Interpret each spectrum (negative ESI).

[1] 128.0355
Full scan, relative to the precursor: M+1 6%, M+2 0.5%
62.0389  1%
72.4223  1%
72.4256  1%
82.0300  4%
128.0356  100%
The ion is C5H6NO3-. This scan alone may not settle the call. Confidence 0.98. RT = 17.5 min Collision energy 37.
Assigned peaks: 128.0356 = precursor | 82.0300 = C4H4NO- (loss of CH2O2)

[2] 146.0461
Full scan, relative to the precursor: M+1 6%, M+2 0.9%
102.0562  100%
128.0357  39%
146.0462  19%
Tentatively glutamic acid, NC(CCC(=O)O)C(=O)O (C5H9NO4, [M-H]-). Confidence 0.51. RT = 17.6 min Collision energy 37.
Chance of each structure for C5H9NO4 [M-H]-: 51% glutamic acid, NC(CCC(=O)O)C(=O)O | 49% other
Assigned peaks: 146.0462 = precursor | 128.0357 = C5H6NO3- (loss of H2O) | 102.0562 = C4H8NO2- (loss of CO2)

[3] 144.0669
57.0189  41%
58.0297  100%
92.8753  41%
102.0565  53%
[M-H]- of C6H11NO3; a weak lead is 4-acetamidobutanoate, CC(=O)NCCCC(=O)O or something close to it. Class: Carboxylic acids and derivatives. Confidence 0.52. RT = 17.6 min Collision energy 37.
Chance of each structure for C6H11NO3 [M-H]-: 48% 4-acetamidobutanoate, CC(=O)NCCCC(=O)O | 10% 2-acetamidobutanoic acid, CCC(NC(C)=O)C(=O)O | 42% other
Assigned peaks: 102.0565 = C4H8NO2- (loss of C2H2O) | 58.0297 = C2H4NO- (loss of C4H6O2)

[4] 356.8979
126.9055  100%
Reads as inorganic or metal-containing ion. Confidence 0.65. RT = 17.6 min Collision energy 37.

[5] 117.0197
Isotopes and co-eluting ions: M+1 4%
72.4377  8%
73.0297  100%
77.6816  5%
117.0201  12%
Ion C4H5O4-, likely [M-H]- of C4H6O4; structure open. This scan alone may not settle the call. Confidence 0.90. RT = 17.7 min Collision energy 37.
Chance of each structure for C4H6O4 [M-H]-: 43% Succinic acid, O=C(O)CCC(=O)O | 6% Methylmalonic acid, CC(C(=O)O)C(=O)O | 5% CC(O)C(=O)C(=O)O | 46% other
Assigned peaks: 117.0201 = precursor | 73.0297 = C3H5O2- (loss of CO2)

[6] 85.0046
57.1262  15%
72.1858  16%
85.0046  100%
The ion is C2HN2O2-. This scan alone may not settle the call. RT = 17.7 min Collision energy 37.

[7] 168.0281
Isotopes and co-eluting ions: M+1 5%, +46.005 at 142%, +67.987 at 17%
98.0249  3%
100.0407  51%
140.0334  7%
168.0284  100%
Likely glutamic acid, NC(CCC(=O)O)C(=O)O (C5H9NO4, [M+Na-2H]-). Another ion of the same compound would help confirm this. Confidence 0.74. RT = 17.7 min Collision energy 37.
Assigned peaks: 168.0284 = precursor | 140.0334 = C4H7NNaO3- (loss of CO) | 100.0407 = C4H6NO2- (loss of CHNaO2) | 98.0249 = C4H4NO2- (loss of CH3NaO2)

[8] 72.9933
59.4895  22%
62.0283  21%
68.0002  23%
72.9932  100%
Best ion formula, uncertain: C2HO3-. May be an in-source fragment. RT = 17.7 min Collision energy 37.

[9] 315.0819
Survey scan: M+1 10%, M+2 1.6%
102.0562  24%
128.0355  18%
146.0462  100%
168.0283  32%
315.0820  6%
Candidate ion formulas, none certain: C12H15N2O8- 0.44. RT = 17.7 min Collision energy 37.

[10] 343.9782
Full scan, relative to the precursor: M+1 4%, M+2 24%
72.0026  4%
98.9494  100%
Reads as inorganic or metal-containing ion. Confidence 0.80. RT = 17.7 min Collision energy 37.

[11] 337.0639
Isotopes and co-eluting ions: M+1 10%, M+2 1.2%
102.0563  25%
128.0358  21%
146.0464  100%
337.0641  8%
Candidate ion formulas, none certain: C9H13N4O10- 0.48. RT = 17.7 min Collision energy 37.

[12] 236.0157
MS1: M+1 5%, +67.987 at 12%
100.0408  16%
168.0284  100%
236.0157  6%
Reads as salt cluster ion (C6H8NO6Na2-). Confidence 0.97. RT = 17.8 min Collision energy 37.

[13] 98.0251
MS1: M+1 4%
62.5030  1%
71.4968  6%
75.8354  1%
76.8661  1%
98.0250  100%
Best ion formula, uncertain: C4H4NO2-. May be an in-source fragment. RT = 17.8 min Collision energy 37.

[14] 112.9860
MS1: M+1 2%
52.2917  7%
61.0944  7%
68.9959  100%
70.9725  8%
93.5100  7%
Ion C2F3O2-, likely [M-H]- of C2HF3O2; structure open. This scan alone may not settle the call. Confidence 0.92. RT = 17.8 min Collision energy 37.
Chance of each structure for C2HF3O2 [M-H]-: 42% Trifluoroacetic acid, O=C(O)C(F)(F)F | 16% 2,2-difluoro-2-hydroxyacetyl fluoride, O=C(F)C(O)(F)F | 3% fluoro 2,2-difluoroacetate, O=C(OF)C(F)F | 39% other
Assigned peaks: 68.9959 = CF3- (loss of CO2)

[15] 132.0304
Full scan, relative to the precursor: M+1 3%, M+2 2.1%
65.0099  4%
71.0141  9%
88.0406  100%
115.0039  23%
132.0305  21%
[M-H]- of C4H7NO4; probably Aspartic acid, NC(CC(=O)O)C(=O)O or a near isomer. Class: Carboxylic acids and derivatives. Confidence 0.83. RT = 17.8 min Collision energy 37.
Chance of each structure for C4H7NO4 [M-H]-: 27% Aspartic acid, NC(CC(=O)O)C(=O)O | 73% other
Assigned peaks: 132.0305 = precursor | 115.0039 = C4H3O4- (loss of NH3) | 88.0406 = C3H6NO2- (loss of CO2) | 71.0141 = C3H3O2- (loss of CH3NO2)

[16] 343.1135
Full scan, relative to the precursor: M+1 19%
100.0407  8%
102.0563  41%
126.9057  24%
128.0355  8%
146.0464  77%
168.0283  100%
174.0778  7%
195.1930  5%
Candidate ion formulas, none certain: C14H19N2O8- 0.20. RT = 17.8 min Collision energy 37.

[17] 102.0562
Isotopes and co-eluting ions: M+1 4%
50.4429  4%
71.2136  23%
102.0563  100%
Best ion formula, uncertain: C4H8NO2-. This scan alone may not settle the call. RT = 17.8 min Collision energy 37.

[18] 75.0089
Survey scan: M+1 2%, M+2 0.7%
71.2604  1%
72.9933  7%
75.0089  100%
Best ion formula, uncertain: C2H3O3-. May be an in-source fragment. RT = 17.8 min Collision energy 37.

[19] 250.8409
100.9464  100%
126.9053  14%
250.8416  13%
Reads as inorganic or metal-containing ion. Confidence 0.65. RT = 17.8 min Collision energy 37.

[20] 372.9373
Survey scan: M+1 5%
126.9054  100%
Reads as inorganic or metal-containing ion. Confidence 0.65. RT = 17.9 min Collision energy 37.

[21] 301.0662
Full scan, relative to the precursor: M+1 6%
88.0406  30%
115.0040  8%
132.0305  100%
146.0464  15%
No confident match or formula. RT = 17.9 min Collision energy 37.

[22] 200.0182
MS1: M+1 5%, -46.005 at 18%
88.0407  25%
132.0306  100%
Best ion formula, uncertain: C5H7NNaO6-. Another ion of the same compound would help confirm this. Confidence 0.83. RT = 17.9 min Collision energy 37.
Assigned peaks: 132.0306 = C4H6NO4- (loss of CHNaO2) | 88.0407 = C3H6NO2-

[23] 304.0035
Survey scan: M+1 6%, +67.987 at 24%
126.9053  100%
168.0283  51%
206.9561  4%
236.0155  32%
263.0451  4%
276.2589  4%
Reads as salt cluster ion (C7H9NO8Na3-). This scan alone may not settle the call. Confidence 0.95. RT = 17.9 min Collision energy 37.

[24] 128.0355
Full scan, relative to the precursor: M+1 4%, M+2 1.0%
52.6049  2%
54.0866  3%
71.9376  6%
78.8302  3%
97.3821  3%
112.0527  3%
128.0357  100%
The ion is C5H6NO3-. This scan alone may not settle the call. RT = 18.0 min Collision energy 37.

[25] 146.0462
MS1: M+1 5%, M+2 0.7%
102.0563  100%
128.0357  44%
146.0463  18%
The ion is C5H8NO4-. This scan alone may not settle the call. Confidence 0.95. RT = 18.0 min Collision energy 37.
Chance of each structure for C5H9NO4 [M-H]-: 29% glutamic acid, NC(CCC(=O)O)C(=O)O | 3% 3-Aminopentanedioic acid, NC(CC(=O)O)CC(=O)O | 68% other
Assigned peaks: 146.0463 = precursor | 128.0357 = C5H6NO3- (loss of H2O) | 102.0563 = C4H8NO2- (loss of CO2)

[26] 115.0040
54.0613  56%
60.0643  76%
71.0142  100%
The ion is C4H3O4-. The spectrum may be mixed. RT = 18.0 min Collision energy 37.

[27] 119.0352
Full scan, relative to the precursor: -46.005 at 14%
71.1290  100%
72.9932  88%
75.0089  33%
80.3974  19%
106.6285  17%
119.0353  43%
The ion is C4H7O4-. RT = 18.1 min Collision energy 37.

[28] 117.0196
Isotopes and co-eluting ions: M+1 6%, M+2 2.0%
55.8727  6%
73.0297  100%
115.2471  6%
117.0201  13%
Ion C4H5O4-, likely [M-H]- of C4H6O4; structure open. This scan alone may not settle the call. Confidence 0.91. RT = 18.1 min Collision energy 37.
Chance of each structure for C4H6O4 [M-H]-: 37% Succinic acid, O=C(O)CCC(=O)O | 5% CC(O)C(=O)C(=O)O | 5% Methylmalonic acid, CC(C(=O)O)C(=O)O | 53% other
Assigned peaks: 117.0201 = precursor | 73.0297 = C3H5O2- (loss of CO2)

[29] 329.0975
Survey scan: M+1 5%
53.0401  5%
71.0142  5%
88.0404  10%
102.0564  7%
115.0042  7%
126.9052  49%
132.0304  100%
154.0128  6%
No annotation. RT = 18.1 min Collision energy 37.

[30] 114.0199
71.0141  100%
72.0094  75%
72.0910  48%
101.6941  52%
Ion C4H4NO3-, likely [M-H]- of C4H5NO3; structure open. Confidence 0.86. RT = 18.1 min Collision energy 37.
Chance of each structure for C4H5NO3 [M-H]-: 43% 4-oxoazetidine-2-carboxylic acid, O=C1CC(C(=O)O)N1 | 20% N-Hydroxysuccinimide, O=C1CCC(=O)N1O | 4% 4-hydroxy-4H-oxazin-3-one, O=C1NOC=CC1O | 33% other
Assigned peaks: 72.0094 = C2H2NO2- (loss of C2H2O) | 71.0141 = C3H3O2- (loss of HNCO)

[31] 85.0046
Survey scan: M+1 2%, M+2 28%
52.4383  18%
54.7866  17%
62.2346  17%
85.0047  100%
The ion is C2HN2O2-. This scan alone may not settle the call. RT = 18.1 min Collision energy 37.

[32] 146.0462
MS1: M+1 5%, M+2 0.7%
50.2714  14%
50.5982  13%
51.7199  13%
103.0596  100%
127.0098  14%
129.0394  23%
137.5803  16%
The ion is C5H8NO4-. Much of the strong signal is not assigned to this ion. RT = 18.1 min Collision energy 37.

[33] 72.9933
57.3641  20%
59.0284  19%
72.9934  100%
Best ion formula, uncertain: C2HO3-. May be an in-source fragment. RT = 18.1 min Collision energy 37.

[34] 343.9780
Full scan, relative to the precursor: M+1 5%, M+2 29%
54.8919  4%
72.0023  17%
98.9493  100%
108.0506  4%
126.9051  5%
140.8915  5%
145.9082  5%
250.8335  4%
Reads as inorganic or metal-containing ion. Confidence 0.65. RT = 18.2 min Collision energy 37.

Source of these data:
Source: Mus musculus
MS platform: Thermo Q Exactive Plus Orbitrap
Treatment: 5 mM glutamine resupply after glutamine-free medium
Material: primary hepatocytes
Genotype: wild type
Time: 60 min after glutamine
Sample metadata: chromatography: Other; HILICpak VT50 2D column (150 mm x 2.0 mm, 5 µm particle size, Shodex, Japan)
Dataset: GLS2KO vs WT mouse hepatocytes
